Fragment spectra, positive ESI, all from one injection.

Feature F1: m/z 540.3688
{"ions": [[540.3661, 8, "C33H50NO5+ (precursor)"], [525.4327, 5], [523.3436, 9, "C33H47O5+ (NH3 lost)"], [522.3569, 43, "C33H48NO4+ (H2O lost)"], [506.3517, 23], [505.3483, 26], [504.3461, 100, "C33H46NO3+ (2 H2O lost)"], [484.3870, 6], [370.9866, 5], [339.2675, 16, "C24H35O+"], [221.1310, 6, "C17H17+"], [202.1466, 5], [166.0859, 42, "C9H12NO2+"], [135.1165, 9, "C10H15+"]]}
Call: Likely formula C33H49NO5 ([M+H]+, ion C33H50NO5+). Class: Steroids and steroid derivatives. RT = 4.3 min.
Possible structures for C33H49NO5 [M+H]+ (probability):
- Phe-DCA, CC(CCC(=O)NC(Cc1ccccc1)C(=O)O)C1CCC2C3CCC4CC(O)CCC4(C)C3CC(O)C12C (0.04)
- Phenylalanine conjugated chenodeoxycholic acid, CC(CCC(=O)NC(Cc1ccccc1)C(=O)O)C1CCC2C3C(O)CC4CC(O)CCC4(C)C3CCC12C (0.04)
- COC(=O)C(NC(=O)CCC(C)C1CCC2C3CCC4CC(O)CCC4(C)C3CC(O)C12C)c1ccccc1 (0.03)
- not listed (0.89)

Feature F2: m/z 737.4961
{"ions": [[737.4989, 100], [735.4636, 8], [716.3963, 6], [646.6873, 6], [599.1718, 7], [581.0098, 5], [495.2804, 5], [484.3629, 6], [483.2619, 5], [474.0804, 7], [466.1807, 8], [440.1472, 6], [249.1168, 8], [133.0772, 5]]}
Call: Best ion formula, uncertain: C36H74NaO13+. This ion alone may not settle the call. RT = 4.3 min

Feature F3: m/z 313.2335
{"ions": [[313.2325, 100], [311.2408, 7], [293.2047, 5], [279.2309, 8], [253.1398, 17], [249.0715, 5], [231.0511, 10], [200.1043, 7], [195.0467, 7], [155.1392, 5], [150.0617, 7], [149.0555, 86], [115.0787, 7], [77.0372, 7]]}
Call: Ion formula C18H33O4+; adduct and structure open. A better scan would help confirm this. Some main peaks are unassigned, so the spectrum may be mixed. RT = 4.3 min

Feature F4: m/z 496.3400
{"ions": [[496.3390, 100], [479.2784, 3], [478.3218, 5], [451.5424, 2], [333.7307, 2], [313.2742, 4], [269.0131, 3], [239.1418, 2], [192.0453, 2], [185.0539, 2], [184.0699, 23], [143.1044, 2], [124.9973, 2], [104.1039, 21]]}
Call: Ion formula C24H51NO7P+; adduct and structure open. RT = 4.4 min

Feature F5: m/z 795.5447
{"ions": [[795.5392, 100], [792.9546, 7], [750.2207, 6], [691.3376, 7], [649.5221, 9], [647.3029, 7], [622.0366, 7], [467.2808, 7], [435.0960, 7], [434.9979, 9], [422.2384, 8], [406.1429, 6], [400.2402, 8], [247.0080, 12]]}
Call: Ion formula C39H80NaO14+; adduct and structure open. This ion alone may not settle the call. RT = 4.4 min

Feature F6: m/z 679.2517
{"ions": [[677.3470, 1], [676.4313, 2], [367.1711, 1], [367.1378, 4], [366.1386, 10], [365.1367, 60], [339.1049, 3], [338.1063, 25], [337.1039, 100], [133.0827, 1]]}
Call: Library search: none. Ranked ion formulas (unconfirmed): C40H39O10+ 0.14. RT = 4.5 min

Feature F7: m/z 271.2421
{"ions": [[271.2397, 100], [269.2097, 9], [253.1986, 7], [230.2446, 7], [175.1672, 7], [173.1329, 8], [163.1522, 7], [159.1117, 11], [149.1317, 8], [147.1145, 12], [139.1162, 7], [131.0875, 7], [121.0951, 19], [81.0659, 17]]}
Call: Best ion formula, uncertain: C20H31+. A better scan would help confirm this. RT = 4.5 min

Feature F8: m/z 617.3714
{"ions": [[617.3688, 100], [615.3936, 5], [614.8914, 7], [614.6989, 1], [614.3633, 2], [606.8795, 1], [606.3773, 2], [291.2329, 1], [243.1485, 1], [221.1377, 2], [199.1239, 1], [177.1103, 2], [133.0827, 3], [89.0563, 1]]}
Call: Best ion formula, uncertain: C28H57O14+. A better scan would help confirm this. RT = 4.6 min

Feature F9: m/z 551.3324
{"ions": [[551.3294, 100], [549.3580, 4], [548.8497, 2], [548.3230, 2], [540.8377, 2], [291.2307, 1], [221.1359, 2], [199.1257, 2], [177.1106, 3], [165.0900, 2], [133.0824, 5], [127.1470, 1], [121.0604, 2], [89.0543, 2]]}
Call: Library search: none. Formula: undetermined. Low-mass fragments fit 127.1470 C9H19+. RT = 4.7 min

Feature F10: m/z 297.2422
{"ions": [[297.2400, 24, "C18H33O3+ (precursor)"], [280.2335, 26], [279.2314, 100, "C18H31O2+ (H2O lost)"], [259.1252, 10], [251.2381, 17, "C17H31O+ (CH2O2 lost)"], [209.1503, 10], [183.1372, 36, "C11H19O2+ (C7H14O lost)"], [170.1265, 12], [169.1211, 38, "C10H17O2+ (C8H16O lost)"], [155.1401, 16], [153.1235, 9], [139.1089, 16], [127.1090, 10], [109.0968, 13]]}
Call: Best ion formula, uncertain: C18H33O3+. RT = 4.7 min

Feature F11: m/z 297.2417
{"ions": [[297.2397, 15, "C18H33O3+ (precursor)"], [280.2343, 12], [279.2309, 42, "C18H31O2+ (H2O lost)"], [261.2194, 13, "C18H29O+ (2 H2O lost)"], [252.2393, 14], [251.2354, 64, "C17H31O+ (CH2O2 lost)"], [233.2291, 7], [184.1401, 12], [183.1378, 100, "C11H19O2+ (C7H14O lost)"], [169.1571, 30, "C11H21O+ (C7H12O2 lost)"], [169.1227, 16, "C10H17O2+ (C8H16O lost)"], [141.1249, 8], [109.0998, 9, "C8H13+ (C10H20O3 lost)"], [95.0818, 11]]}
Call: Likely formula C18H32O3 ([M+H]+, ion C18H33O3+). RT = 4.7 min

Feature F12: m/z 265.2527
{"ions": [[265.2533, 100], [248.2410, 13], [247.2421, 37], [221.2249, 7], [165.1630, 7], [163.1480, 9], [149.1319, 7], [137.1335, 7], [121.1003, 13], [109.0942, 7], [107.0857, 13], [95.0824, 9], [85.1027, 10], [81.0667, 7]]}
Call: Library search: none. Formula: undetermined. Losses from the precursor: H2O to 247.2421. Low-mass fragments fit 163.1480 C12H19+, 137.1335 C10H17+, 107.0857 C8H11+. RT = 4.8 min

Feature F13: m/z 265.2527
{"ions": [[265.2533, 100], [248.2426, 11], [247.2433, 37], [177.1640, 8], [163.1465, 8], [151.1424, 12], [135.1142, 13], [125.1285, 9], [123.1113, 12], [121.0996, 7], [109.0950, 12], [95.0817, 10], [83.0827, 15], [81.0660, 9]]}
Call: Ion formula C18H33O+; adduct and structure open. RT = 4.8 min

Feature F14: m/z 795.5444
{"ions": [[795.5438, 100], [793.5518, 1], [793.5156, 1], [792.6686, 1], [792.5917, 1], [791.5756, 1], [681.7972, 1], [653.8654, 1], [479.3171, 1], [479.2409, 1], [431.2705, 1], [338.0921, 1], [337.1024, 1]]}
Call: Best ion formula, uncertain: C39H80NaO14+. This ion alone may not settle the call. RT = 4.8 min

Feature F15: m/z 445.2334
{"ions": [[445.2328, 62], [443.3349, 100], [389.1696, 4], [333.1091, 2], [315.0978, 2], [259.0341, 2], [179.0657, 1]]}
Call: Best ion formula, uncertain: C20H39NaO7P+. Some main peaks are unassigned, so the spectrum may be mixed. RT = 4.9 min

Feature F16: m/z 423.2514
{"ions": [[423.2517, 20, "C20H40O7P+ (precursor)"], [367.1895, 17, "C16H32O7P+ (C4H8 lost)"], [349.1742, 8, "C16H30O6P+ (C4H10O lost)"], [311.1241, 16, "C12H24O7P+ (C8H16 lost)"], [293.1150, 16, "C12H22O6P+ (C8H18O lost)"], [239.1475, 7], [237.0520, 29, "C8H14O6P+ (C12H26O lost)"], [198.9986, 12, "C4H8O7P+"], [181.9913, 5], [180.9880, 100, "C4H6O6P+"], [162.9771, 10, "C4H4O5P+"], [152.9932, 7, "C3H6O5P+"], [134.9810, 7], [133.0838, 6, "C6H13O3+"]]}
Call: [M+H]+ of C20H39O7P, probably dibutyl 2-dibutoxyphosphorylbutanedioate, CCCCOC(=O)CC(C(=O)OCCCC)P(=O)(OCCCC)OCCCC. RT = 4.9 min.
Possible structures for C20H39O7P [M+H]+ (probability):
- dibutyl 2-dibutoxyphosphorylbutanedioate, CCCCOC(=O)CC(C(=O)OCCCC)P(=O)(OCCCC)OCCCC (0.76)
- not listed (0.24)

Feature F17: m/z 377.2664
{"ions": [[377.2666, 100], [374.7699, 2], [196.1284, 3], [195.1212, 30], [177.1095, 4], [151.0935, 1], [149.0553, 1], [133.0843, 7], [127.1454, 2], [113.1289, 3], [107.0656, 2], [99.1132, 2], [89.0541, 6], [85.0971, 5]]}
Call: Best ion formula, uncertain: C23H37O4+. The call may need more than this one scan. RT = 5.0 min

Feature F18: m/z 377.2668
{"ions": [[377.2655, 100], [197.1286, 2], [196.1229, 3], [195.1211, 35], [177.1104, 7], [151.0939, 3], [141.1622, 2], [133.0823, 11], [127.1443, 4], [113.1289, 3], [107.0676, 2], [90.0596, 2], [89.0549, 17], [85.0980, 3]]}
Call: Best ion formula, uncertain: C23H37O4+. The call may need more than this one scan. RT = 5.0 min

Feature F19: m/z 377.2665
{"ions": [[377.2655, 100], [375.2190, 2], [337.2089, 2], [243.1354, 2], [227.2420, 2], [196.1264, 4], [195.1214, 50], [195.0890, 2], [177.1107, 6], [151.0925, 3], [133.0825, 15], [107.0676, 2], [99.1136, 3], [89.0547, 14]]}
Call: Best ion formula, uncertain: C23H37O4+. The call may need more than this one scan. RT = 5.0 min

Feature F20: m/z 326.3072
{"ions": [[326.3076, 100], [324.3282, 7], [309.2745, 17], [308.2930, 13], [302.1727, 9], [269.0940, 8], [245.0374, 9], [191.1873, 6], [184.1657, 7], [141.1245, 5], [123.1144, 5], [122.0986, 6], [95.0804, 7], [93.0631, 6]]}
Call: Best ion formula, uncertain: C20H40NO2+. RT = 5.0 min

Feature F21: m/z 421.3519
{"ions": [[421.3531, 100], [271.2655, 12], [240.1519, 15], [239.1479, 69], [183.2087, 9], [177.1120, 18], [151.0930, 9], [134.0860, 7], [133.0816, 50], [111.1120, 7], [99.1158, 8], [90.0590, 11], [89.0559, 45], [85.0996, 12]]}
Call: Ion formula C23H49O6+; adduct and structure open. A better scan would help confirm this. RT = 5.0 min

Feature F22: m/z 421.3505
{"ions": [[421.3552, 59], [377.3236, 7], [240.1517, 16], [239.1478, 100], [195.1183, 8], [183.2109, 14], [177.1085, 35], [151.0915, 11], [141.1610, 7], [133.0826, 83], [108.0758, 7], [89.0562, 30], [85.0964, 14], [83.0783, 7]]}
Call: Best ion formula, uncertain: C23H49O6+. A better scan would help confirm this. Some main peaks are unassigned, so the spectrum may be mixed. RT = 5.1 min

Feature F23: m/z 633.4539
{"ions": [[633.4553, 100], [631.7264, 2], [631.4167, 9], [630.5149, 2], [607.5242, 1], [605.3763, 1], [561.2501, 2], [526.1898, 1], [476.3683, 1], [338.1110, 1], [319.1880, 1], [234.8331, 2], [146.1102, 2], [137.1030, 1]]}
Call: Best ion formula, uncertain: C32H66NaO10+. This ion alone may not settle the call. RT = 5.1 min

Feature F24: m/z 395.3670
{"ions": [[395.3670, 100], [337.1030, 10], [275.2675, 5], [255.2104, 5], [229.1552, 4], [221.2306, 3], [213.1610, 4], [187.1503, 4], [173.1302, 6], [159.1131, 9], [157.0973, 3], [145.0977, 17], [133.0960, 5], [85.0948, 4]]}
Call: Best ion formula, uncertain: C29H47+. A better scan would help confirm this. RT = 5.2 min

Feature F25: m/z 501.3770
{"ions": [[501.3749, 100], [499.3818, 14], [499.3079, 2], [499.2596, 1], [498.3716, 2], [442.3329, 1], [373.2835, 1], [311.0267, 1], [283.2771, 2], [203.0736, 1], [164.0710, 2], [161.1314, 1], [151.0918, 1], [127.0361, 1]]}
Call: Best ion formula, uncertain: C26H54NaO7+. This ion alone may not settle the call. RT = 5.2 min

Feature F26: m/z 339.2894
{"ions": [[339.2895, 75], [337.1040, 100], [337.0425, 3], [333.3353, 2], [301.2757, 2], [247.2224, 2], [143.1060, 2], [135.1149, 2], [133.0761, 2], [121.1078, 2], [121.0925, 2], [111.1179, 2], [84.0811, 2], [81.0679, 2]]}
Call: Ion formula C21H39O3+; adduct and structure open. This ion alone may not settle the call. RT = 5.2 min

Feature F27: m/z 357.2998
{"ions": [[357.2975, 27, "C21H41O4+ (precursor)"], [340.2914, 17], [339.2891, 92, "C21H39O3+ (H2O lost)"], [266.2563, 30], [265.2506, 100, "C18H33O+ (C3H8O3 lost)"], [248.2449, 17], [247.2410, 45, "C18H31+ (C3H10O4 lost)"], [165.1603, 7], [135.1134, 19], [121.0990, 17, "C9H13+"], [111.0736, 8], [83.0803, 9], [81.0679, 8, "C6H9+"], [79.0506, 6]]}
Call: Likely formula C21H40O4 ([M+H]+, ion C21H41O4+). A better scan would help confirm this. RT = 5.2 min

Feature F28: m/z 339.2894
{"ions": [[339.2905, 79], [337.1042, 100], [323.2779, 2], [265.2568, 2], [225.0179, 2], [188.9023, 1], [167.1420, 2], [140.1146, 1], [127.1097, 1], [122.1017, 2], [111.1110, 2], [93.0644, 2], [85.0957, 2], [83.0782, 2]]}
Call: Ion formula C21H39O3+; adduct and structure open. This ion alone may not settle the call. RT = 5.2 min

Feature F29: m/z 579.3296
{"ions": [[579.3322, 39, "C28H52O10P+ (precursor)"], [523.2653, 14, "C24H44O10P+ (C4H8 lost)"], [505.2610, 38], [450.1911, 14], [449.1947, 40, "C20H34O9P+ (C8H18O lost)"], [393.1298, 10, "C16H26O9P+ (C12H26O lost)"], [376.1243, 9], [375.1181, 17], [319.0570, 24], [263.9936, 10], [262.9944, 100], [234.9987, 24, "C7H8O7P+"], [188.9928, 9, "C6H6O5P+"], [180.9870, 37, "C4H6O6P+"]]}
Call: Best ion formula, uncertain: C28H52O10P+. RT = 5.3 min

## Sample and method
Organism or sample type: Homo sapiens
Instrument: maXis
Study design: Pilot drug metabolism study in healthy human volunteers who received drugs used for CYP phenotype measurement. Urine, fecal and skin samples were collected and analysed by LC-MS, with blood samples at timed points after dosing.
Clinical group: healthy
Material: feces
Study: DrugMetabolism
